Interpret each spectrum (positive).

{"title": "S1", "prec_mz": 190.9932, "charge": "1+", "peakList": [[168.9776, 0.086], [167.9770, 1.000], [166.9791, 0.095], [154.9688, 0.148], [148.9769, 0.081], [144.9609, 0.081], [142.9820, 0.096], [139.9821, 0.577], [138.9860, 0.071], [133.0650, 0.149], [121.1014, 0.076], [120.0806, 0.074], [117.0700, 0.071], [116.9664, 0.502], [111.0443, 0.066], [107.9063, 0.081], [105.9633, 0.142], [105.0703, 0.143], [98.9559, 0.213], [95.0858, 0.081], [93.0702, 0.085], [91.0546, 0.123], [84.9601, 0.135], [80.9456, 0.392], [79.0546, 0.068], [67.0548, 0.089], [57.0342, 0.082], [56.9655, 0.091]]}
Likely inorganic or metal-containing ion. Confidence 0.65. Retention 1.5 min.

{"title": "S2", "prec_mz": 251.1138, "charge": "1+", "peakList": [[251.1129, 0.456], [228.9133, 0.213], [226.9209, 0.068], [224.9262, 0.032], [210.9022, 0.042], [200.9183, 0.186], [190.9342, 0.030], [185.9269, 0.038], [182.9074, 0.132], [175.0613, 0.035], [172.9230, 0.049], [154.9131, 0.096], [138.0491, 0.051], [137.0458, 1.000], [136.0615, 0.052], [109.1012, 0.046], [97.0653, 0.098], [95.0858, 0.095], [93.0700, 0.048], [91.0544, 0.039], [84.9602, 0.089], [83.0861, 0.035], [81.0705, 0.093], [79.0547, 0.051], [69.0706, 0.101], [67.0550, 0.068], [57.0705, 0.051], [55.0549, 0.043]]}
Fragments with one fitting formula: 97.0653 C6H9O+, 81.0705 C6H9+, 69.0706 C5H9+, 67.0550 C5H7+, 57.0705 C4H9+. Formula candidates: C11H15N4O3+ 0.26. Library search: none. Retention 1.5 min.

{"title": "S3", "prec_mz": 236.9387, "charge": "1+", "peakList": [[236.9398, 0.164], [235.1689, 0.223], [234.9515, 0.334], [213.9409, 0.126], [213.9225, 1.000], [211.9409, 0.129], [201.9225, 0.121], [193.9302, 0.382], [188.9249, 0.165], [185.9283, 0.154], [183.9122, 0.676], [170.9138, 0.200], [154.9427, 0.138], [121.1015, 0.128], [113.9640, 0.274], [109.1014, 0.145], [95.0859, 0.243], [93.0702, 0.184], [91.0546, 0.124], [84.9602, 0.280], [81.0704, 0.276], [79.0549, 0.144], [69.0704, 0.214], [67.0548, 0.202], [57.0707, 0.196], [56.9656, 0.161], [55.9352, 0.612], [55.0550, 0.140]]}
Likely inorganic or metal-containing ion. A better scan would help confirm this. Confidence 0.78. Retention 1.5 min.

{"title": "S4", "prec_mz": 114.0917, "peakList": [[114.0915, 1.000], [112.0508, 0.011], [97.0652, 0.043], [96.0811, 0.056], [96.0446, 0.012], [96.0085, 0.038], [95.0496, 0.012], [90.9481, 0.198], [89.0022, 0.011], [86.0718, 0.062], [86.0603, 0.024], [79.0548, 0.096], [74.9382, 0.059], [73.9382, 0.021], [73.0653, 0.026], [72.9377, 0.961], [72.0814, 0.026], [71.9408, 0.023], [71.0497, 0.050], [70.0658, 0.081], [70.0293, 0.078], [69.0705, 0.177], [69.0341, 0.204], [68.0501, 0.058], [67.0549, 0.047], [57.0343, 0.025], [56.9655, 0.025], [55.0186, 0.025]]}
Ion formula probably C6H12NO+. Retention 1.5 min.

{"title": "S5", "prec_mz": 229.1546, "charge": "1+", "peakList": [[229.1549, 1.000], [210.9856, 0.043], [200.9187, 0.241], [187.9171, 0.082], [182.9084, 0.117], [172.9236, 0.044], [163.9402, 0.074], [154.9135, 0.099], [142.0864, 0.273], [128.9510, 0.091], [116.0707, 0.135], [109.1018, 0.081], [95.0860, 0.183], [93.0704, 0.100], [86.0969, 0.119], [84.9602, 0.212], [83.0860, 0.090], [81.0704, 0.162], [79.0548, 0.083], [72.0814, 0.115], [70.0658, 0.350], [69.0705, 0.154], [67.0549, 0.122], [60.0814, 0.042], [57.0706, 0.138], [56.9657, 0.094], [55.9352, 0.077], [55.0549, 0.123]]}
Likely formula C11H20N2O3 ([M+H]+, ion C11H21N2O3+). A better scan would help confirm this. Confidence 0.71. Retention 1.5 min.
Peak formulas, by exact mass: 229.1549: C11H21N2O3+ precursor; 142.0864: C7H12NO2+; 116.0707: C5H10NO2+; 109.1018: C8H13+; 95.0860: C7H11+; 93.0704: C7H9+; 86.0969: C5H12N+; 83.0860: C6H11+; 81.0704: C6H9+; 79.0548: C6H7+; 72.0814: C4H10N+; 70.0658: C4H8N+; 69.0705: C5H9+; 67.0549: C5H7+; 60.0814: C3H10N+; 57.0706: C4H9+; 55.0549: C4H7+

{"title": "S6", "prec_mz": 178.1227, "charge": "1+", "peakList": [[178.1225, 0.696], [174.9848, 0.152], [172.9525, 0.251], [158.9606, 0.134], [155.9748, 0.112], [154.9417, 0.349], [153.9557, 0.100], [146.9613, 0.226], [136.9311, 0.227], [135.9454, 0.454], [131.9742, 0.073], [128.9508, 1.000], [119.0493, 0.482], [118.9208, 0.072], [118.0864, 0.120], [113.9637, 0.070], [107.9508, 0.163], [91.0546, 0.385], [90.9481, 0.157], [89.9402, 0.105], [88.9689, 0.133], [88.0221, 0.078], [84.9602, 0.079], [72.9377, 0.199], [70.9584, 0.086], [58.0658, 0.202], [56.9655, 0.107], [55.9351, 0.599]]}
Ion formula probably C11H16NO+. A better scan would help confirm this. Much of the strong signal is not assigned to this ion. Retention 1.4 min.

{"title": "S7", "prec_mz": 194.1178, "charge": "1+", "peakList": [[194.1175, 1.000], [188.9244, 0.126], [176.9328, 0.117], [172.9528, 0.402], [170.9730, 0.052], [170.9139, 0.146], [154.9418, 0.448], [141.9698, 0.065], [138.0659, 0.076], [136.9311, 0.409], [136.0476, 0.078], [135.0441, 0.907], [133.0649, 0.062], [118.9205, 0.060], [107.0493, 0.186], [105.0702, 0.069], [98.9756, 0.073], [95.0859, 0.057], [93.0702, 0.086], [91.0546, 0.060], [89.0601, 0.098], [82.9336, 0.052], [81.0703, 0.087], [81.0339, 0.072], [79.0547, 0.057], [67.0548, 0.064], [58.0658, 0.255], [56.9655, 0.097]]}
Likely formula C11H15NO2 ([M+H]+, ion C11H16NO2+). Retention 1.4 min.

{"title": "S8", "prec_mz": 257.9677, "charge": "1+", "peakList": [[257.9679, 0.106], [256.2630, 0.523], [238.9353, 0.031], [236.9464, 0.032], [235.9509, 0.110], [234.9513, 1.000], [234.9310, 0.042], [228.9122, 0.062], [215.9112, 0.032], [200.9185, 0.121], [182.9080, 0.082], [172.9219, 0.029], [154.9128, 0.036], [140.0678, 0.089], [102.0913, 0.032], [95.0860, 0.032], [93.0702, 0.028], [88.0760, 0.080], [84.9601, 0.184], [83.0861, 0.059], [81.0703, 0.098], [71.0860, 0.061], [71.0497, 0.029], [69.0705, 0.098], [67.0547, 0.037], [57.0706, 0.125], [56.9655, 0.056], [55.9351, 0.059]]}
Fragments with one fitting formula: 57.0706 C4H9+. No confident formula. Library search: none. Retention 1.5 min.

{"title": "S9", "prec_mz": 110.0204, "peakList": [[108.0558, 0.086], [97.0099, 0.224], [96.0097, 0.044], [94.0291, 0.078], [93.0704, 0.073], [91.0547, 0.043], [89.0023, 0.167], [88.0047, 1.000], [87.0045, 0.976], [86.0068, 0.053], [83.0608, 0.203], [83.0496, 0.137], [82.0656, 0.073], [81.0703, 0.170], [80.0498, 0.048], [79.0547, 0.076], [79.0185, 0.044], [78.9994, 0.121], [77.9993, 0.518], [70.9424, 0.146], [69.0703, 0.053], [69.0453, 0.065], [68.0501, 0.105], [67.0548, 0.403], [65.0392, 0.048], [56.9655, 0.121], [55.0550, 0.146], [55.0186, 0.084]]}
Fragments with one fitting formula: 55.0186 C3H3O+. No confident formula. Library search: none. Retention 1.4 min.

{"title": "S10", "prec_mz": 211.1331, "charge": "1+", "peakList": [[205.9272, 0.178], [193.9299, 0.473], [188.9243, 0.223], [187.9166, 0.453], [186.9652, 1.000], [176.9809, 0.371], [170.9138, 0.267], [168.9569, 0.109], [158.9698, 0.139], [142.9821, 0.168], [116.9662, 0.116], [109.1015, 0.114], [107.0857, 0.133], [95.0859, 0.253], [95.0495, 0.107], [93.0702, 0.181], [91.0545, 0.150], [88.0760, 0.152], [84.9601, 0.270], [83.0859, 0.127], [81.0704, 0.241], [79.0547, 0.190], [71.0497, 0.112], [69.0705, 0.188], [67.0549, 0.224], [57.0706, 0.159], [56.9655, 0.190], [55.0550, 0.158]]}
Ion formula probably C12H19O3+. Much of the strong signal is not assigned to this ion. Retention 1.5 min.

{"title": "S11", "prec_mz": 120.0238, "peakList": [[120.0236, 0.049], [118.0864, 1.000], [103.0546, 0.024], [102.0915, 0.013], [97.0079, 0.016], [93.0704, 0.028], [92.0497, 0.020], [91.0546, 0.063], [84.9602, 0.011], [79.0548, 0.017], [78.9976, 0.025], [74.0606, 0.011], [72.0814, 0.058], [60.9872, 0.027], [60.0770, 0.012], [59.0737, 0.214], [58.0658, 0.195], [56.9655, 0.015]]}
No confident formula. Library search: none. Retention 1.5 min.

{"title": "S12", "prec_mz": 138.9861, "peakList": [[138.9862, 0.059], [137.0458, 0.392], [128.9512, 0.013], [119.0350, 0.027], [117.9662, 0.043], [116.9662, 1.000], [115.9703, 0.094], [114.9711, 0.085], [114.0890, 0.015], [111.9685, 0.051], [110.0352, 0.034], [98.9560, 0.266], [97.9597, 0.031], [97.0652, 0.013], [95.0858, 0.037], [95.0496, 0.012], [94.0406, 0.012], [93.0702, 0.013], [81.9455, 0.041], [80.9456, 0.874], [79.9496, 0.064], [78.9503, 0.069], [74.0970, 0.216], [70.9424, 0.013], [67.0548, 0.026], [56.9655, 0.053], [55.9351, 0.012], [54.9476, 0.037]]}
Likely inorganic or metal-containing ion. Confidence 0.80. Retention 1.5 min.

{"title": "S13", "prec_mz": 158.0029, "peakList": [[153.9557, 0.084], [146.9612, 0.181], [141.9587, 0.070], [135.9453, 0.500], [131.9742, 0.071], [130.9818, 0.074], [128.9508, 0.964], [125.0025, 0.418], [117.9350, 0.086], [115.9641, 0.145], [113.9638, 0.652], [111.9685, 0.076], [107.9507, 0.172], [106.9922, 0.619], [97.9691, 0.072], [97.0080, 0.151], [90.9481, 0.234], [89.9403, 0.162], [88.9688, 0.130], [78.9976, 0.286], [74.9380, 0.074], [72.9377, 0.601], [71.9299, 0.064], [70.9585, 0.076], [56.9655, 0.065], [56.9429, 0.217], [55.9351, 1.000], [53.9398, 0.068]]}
Likely inorganic or metal-containing ion. Confidence 0.80. Retention 1.4 min.

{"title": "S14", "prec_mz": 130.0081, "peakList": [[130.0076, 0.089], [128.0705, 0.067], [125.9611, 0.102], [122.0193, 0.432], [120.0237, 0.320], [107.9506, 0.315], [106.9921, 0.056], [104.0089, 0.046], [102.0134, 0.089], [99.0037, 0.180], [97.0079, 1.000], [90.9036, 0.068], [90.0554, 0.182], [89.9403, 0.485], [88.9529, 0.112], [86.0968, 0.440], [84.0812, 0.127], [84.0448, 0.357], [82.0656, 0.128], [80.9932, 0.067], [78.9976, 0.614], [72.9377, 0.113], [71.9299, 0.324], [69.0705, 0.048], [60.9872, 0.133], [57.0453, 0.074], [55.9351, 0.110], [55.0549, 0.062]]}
No confident formula. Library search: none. Retention 1.4 min.

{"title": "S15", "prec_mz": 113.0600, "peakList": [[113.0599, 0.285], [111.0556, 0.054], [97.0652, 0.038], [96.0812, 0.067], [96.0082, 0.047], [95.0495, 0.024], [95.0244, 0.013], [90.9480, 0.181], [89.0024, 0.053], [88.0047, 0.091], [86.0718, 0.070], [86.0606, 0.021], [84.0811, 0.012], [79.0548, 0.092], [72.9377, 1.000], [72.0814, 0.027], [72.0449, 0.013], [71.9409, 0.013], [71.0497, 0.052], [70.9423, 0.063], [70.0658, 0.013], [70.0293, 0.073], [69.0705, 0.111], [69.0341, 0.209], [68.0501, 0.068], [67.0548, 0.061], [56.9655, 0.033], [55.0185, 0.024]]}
Composition C6H9O2+; not identified further. Possibly formed in the source. Much of the strong signal is not assigned to this ion. Retention 1.4 min.

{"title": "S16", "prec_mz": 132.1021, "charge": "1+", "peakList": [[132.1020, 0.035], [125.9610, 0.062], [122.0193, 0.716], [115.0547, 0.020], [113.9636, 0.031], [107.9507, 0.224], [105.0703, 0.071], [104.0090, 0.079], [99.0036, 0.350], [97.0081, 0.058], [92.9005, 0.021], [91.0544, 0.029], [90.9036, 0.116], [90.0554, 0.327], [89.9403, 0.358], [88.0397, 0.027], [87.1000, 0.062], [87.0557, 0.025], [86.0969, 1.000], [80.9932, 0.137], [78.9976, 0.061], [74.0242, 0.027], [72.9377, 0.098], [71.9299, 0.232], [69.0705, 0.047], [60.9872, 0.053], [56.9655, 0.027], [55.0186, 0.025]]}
Likely formula C6H13NO2 ([M+H]+, ion C6H14NO2+). Much of the strong signal is not assigned to this ion. Retention 1.5 min.

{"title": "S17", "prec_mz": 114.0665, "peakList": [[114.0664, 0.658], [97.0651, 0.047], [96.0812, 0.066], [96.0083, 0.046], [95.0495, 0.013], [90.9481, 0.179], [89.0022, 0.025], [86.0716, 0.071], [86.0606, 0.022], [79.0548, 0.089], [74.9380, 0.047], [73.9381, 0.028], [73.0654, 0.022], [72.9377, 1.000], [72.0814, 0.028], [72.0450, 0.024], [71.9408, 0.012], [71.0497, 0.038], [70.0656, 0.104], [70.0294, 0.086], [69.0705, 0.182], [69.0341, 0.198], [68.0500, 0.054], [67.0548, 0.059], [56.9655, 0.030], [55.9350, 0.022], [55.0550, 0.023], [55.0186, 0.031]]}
Ion formula probably C4H8N3O+. Retention 1.4 min.

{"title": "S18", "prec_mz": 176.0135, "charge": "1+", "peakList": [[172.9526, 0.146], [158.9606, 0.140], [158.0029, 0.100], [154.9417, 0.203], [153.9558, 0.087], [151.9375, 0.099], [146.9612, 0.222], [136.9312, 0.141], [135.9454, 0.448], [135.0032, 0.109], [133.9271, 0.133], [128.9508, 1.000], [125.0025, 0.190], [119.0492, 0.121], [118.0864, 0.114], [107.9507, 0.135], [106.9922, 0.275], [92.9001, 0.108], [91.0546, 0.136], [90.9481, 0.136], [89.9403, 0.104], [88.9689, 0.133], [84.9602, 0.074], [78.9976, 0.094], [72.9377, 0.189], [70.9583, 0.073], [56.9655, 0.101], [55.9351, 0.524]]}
Likely inorganic or metal-containing ion. Confidence 0.80. Retention 1.5 min.

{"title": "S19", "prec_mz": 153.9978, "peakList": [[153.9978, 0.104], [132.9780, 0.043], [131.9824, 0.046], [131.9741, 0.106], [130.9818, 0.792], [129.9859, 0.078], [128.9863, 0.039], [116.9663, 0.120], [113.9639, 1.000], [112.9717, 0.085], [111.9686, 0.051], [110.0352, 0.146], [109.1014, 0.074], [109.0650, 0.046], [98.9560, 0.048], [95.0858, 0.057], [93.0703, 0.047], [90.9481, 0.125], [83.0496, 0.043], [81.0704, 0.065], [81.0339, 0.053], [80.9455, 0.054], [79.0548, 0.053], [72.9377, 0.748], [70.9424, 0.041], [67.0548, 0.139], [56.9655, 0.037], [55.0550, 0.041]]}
Likely inorganic or metal-containing ion. A better scan would help confirm this. Confidence 0.78. Retention 1.4 min.

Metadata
Source: Mus musculus
Instrument: Q Exactive
Study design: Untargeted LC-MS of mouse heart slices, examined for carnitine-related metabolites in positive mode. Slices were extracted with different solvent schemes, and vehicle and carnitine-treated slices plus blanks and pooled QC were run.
Method: C8 column, positive mode, Q Exactive
Latitude and longitude as deposited: 35.19 N, 97.44 W
Material: heart slices
Extract: methanol-water (1:1)
Title: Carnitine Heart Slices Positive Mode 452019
